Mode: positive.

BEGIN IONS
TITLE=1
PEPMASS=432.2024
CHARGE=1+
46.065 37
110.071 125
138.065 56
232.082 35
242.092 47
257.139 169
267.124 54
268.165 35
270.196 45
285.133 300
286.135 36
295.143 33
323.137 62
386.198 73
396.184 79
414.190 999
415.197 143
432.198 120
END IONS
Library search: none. Candidate ion formulas, none certain: C24H26N5O3+, score 0.63. Top candidate: [M+H]+ of C24H25N5O3. If C24H26N5O3+: fragments: 414.190 C24H24N5O2+, 386.198 C23H24N5O+, 285.133 C15H17N4O2+, 267.124 C15H15N4O+, 257.139 C14H17N4O+, 242.092 C13H12N3O2+, 138.065 C6H8N3O+, 110.071 C5H8N3+. Precursor loses H2O to 414.190.

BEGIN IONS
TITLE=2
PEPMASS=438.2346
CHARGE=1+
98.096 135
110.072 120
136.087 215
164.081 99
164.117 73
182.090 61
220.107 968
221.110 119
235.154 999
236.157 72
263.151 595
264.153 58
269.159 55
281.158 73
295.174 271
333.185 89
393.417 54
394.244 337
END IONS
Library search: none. Formula: undetermined. Precursor loses CO2 to 394.244, C8H13NO5 to 235.154. By mass alone: 136.087 C7H10N3+, 98.096 C6H12N+.

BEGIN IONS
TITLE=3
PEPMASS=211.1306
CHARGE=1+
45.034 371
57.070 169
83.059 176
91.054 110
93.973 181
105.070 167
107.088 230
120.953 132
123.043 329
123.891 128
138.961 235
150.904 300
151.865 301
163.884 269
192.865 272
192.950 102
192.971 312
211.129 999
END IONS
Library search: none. Formula: undetermined. By mass alone: 57.070 C4H9+, 45.034 C2H5O+.

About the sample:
Source: Homo sapiens
Mass spectrometer: 6545 Q-TOF LC/MS
Dataset: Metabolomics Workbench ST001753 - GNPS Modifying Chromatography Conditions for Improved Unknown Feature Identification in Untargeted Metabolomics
